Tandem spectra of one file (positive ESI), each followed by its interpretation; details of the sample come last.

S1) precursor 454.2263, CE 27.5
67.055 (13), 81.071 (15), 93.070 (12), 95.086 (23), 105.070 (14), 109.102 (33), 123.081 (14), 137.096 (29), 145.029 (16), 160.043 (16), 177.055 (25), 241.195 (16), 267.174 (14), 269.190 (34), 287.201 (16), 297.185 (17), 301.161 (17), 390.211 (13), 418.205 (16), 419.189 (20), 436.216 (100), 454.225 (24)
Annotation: Ion formula probably C23H36NO6S+. (p = 0.87).
Peak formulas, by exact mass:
67.055 C5H7+
81.071 C6H9+
93.070 C7H9+
95.086 C7H11+
105.070 C8H9+
109.102 C8H13+
123.081 C8H11O+
137.096 C9H13O+
145.029 C9H5O2+
160.043 C6H10NO2S+
177.055 C10H9O3+
241.195 C18H25+
267.174 C19H23O+
269.190 C19H25O+
287.201 C19H27O2+
297.185 C20H25O2+
390.211 C22H32NO3S+ (CH2O2 + H2O lost)
418.205 C23H32NO4S+ (2 H2O lost)
419.189 C23H31O5S+ (H2O + NH3 lost)
436.216 C23H34NO5S+ (H2O lost)
454.225 C23H36NO6S+ precursor

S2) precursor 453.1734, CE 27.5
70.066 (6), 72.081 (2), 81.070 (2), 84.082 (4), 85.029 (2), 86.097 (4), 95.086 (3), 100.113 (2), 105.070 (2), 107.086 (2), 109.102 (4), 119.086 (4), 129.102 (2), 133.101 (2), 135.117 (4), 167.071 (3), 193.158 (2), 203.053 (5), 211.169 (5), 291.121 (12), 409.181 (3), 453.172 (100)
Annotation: Precursor loses C6H10O5 to 291.121. Small ions: 167.071 C9H11O3+, 135.117 C10H15+, 133.101 C10H13+, 129.102 C6H13N2O+, 119.086 C9H11+, 109.102 C8H13+, 107.086 C8H11+, 105.070 C8H9+, 100.113 C6H14N+, 95.086 C7H11+, 85.029 C4H5O2+, 81.070 C6H9+, 72.081 C4H10N+.

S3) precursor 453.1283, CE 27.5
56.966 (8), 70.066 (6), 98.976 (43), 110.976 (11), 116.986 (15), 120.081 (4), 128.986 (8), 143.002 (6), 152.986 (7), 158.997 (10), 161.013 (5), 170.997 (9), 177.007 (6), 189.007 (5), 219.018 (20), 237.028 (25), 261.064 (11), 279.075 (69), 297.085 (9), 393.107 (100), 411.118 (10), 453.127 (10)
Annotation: Likely calcium adduct ion: CaC16H29O12+. (p = 0.52).

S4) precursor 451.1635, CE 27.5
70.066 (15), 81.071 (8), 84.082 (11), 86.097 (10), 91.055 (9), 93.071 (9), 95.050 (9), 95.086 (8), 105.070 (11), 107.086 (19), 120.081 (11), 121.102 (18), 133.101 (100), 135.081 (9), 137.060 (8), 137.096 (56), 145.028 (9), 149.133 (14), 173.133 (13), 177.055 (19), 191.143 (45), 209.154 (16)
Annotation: Small ions: 173.133 C13H17+, 149.133 C11H17+, 137.096 C9H13O+, 137.060 C8H9O2+, 135.081 C9H11O+, 133.101 C10H13+, 121.102 C9H13+, 120.081 C8H10N+, 107.086 C8H11+, 105.070 C8H9+, 95.086 C7H11+, 95.050 C6H7O+, 93.071 C7H9+, 86.097 C5H12N+. Tentative formulas, best first: C21H28N2O7P+ (91% of fragment height).

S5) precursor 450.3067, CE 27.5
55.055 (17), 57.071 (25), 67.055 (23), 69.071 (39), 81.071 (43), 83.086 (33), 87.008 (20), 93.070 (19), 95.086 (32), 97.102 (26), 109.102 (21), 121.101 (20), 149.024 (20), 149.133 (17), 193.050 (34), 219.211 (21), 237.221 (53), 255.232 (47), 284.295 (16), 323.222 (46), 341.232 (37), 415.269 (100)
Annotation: Tentative formulas, best first: C22H44NO8+ (82% of fragment height). If C22H44NO8+: main product ions: 415.269 C22H39O7+, 341.232 C19H33O5+, 323.222 C19H31O4+, 284.295 C18H38NO+, 255.232 C16H31O2+, 237.221 C16H29O+, 219.211 C16H27+, 193.050 C10H9O4+, 149.133 C11H17+, 149.024 C8H5O3+, 121.101 C9H13+, 109.102 C8H13+, 97.102 C7H13+, 95.086 C7H11+, 93.070 C7H9+, 87.008 C3H3O3+, 83.086 C6H11+, 81.071 C6H9+, 69.071 C5H9+, 67.055 C5H7+, 57.071 C4H9+, 55.055 C4H7+.

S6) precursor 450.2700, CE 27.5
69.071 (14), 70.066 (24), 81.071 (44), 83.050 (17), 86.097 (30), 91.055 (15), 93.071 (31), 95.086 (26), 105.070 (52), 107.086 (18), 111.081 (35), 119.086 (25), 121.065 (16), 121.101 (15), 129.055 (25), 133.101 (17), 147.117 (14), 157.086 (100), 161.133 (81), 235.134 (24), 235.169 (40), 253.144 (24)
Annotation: Ion formula probably C21H40NO9+. (p = 0.78).
Peak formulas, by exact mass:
69.071 C5H9+
81.071 C6H9+
83.050 C5H7O+
91.055 C7H7+
93.071 C7H9+
95.086 C7H11+
105.070 C8H9+
107.086 C8H11+
111.081 C7H11O+
119.086 C9H11+
121.065 C8H9O+
121.101 C9H13+
129.055 C6H9O3+
133.101 C10H13+
147.117 C11H15+
157.086 C8H13O3+
161.133 C12H17+
235.134 C14H19O3+
235.169 C15H23O2+

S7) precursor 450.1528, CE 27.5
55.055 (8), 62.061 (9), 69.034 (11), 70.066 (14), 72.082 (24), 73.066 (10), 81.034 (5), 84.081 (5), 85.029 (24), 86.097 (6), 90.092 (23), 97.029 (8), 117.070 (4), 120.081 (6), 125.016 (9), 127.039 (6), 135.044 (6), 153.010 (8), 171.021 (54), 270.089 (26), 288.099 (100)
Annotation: Precursor loses C6H10O5 to 288.099, C6H12O6 to 270.089. Small ions: 127.039 C6H7O3+, 120.081 C8H10N+, 97.029 C5H5O2+, 90.092 C4H12NO+, 85.029 C4H5O2+. Tentative formulas, best first: C18H29NO10P+ (69% of fragment height).

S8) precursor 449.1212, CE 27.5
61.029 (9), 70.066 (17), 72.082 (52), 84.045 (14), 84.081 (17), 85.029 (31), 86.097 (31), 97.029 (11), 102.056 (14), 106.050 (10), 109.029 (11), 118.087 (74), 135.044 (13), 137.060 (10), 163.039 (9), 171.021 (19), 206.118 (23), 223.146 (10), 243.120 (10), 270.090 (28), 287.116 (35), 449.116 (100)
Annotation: Small ions: 137.060 C8H9O2+, 118.087 C5H12NO2+, 109.029 C6H5O2+, 106.050 C3H8NO3+, 102.056 C4H8NO2+, 86.097 C5H12N+, 85.029 C4H5O2+, 84.081 C5H10N+, 84.045 C4H6NO+. Commonly read as 86.097 (leucine or isoleucine immonium), 84.081 (lysine or pipecolate immonium), 84.045 (glutamate or glutamine fragment), though other structures fit.

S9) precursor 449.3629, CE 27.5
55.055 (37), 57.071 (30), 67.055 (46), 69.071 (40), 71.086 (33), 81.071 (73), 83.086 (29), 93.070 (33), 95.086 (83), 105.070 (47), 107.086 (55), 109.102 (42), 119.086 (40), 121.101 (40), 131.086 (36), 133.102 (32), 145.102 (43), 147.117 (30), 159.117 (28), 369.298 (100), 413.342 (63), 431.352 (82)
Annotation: Composition C28H49O4+; not identified further. (p = 1.00).
Peak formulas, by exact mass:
55.055 C4H7+
57.071 C4H9+
67.055 C5H7+
69.071 C5H9+
71.086 C5H11+
81.071 C6H9+
83.086 C6H11+
93.070 C7H9+
95.086 C7H11+
105.070 C8H9+
107.086 C8H11+
109.102 C8H13+
119.086 C9H11+
121.101 C9H13+
131.086 C10H11+
133.102 C10H13+
145.102 C11H13+
147.117 C11H15+
159.117 C12H15+
413.342 C28H45O2+ (2 H2O lost)
431.352 C28H47O3+ (H2O lost)

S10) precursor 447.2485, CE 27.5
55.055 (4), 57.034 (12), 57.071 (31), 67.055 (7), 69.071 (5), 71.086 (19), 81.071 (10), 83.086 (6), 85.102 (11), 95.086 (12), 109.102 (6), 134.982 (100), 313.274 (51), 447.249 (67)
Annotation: [M+Na]+ of C20H41O7P; a weak lead is CCCCCCCCCCCCCCCC(=O)OCC(O)COP(=O)(O)OC or something close to it. Class: Glycerophospholipids. (p = 0.51).
Peak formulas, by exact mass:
55.055 C4H7+
57.034 C3H5O+
57.071 C4H9+
67.055 C5H7+
69.071 C5H9+
71.086 C5H11+
81.071 C6H9+
83.086 C6H11+
85.102 C6H13+
95.086 C7H11+
109.102 C8H13+
134.982 CH5NaO4P+
313.274 C19H37O3+
447.249 C20H41NaO7P+ precursor
Chance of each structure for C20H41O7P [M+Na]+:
CCCCCCCCCCCCCCCC(=O)OCC(O)COP(=O)(O)OC, p=51%
CCCCCCCCCCCCCCCC(=O)OC(CO)COP(=O)(O)OC (in silico), p=5%
not listed, p=44%

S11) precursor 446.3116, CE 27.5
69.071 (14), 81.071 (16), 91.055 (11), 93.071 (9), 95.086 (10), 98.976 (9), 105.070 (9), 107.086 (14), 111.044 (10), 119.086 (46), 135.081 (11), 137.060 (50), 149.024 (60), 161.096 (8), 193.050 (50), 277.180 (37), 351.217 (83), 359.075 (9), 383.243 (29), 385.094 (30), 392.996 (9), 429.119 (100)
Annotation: Small ions: 161.096 C11H13O+, 135.081 C9H11O+, 119.086 C9H11+, 111.044 C6H7O2+, 107.086 C8H11+, 105.070 C8H9+, 95.086 C7H11+, 91.055 C7H7+, 81.071 C6H9+.

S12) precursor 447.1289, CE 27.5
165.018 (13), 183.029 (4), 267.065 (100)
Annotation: Ion formula probably C22H23O10+. (p = 0.75).
Peak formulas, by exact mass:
165.018 C8H5O4+
183.029 C8H7O5+
267.065 C16H11O4+

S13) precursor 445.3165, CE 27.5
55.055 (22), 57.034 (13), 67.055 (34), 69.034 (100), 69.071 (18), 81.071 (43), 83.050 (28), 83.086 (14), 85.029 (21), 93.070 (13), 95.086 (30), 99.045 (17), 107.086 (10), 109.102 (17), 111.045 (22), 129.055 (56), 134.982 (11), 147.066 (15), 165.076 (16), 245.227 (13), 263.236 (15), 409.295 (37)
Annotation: A weak lead: FA 18:2 ester of mannitol, C24H44O7, [M+H]+. (p = 0.51).
Peak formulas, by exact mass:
55.055 C4H7+
57.034 C3H5O+
67.055 C5H7+
69.034 C4H5O+
69.071 C5H9+
81.071 C6H9+
83.050 C5H7O+
83.086 C6H11+
85.029 C4H5O2+
93.070 C7H9+
95.086 C7H11+
99.045 C5H7O2+
107.086 C8H11+
109.102 C8H13+
111.045 C6H7O2+
129.055 C6H9O3+
147.066 C6H11O4+
165.076 C6H13O5+
409.295 C24H41O5+ (2 H2O lost)

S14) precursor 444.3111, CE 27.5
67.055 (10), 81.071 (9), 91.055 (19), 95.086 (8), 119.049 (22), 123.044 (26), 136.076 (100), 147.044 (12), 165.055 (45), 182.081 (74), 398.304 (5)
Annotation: A weak lead: FA 18:2 amide of tyrosine, C27H41NO4, [M+H]+. (p = 0.59).
Peak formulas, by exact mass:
67.055 C5H7+
81.071 C6H9+
91.055 C7H7+
95.086 C7H11+
119.049 C8H7O+
123.044 C7H7O2+
136.076 C8H10NO+
147.044 C9H7O2+
165.055 C9H9O3+
182.081 C9H12NO3+

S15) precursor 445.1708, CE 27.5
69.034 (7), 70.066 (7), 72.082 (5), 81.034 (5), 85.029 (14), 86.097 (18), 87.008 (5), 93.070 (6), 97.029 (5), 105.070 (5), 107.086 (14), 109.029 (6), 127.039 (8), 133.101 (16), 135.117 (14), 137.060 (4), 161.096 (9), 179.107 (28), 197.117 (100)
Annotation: Small ions: 135.117 C10H15+, 133.101 C10H13+, 127.039 C6H7O3+, 109.029 C6H5O2+, 107.086 C8H11+, 105.070 C8H9+, 97.029 C5H5O2+, 93.070 C7H9+, 86.097 C5H12N+, 85.029 C4H5O2+. Commonly read as 86.097 (leucine or isoleucine immonium), though other structures fit.

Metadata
Organism listed for the study: Bassia scoparia
Mass spectrometer: Q Exactive
Study: Reference metabolome of Bassia scoparia, several tissues, redundant spectra removed
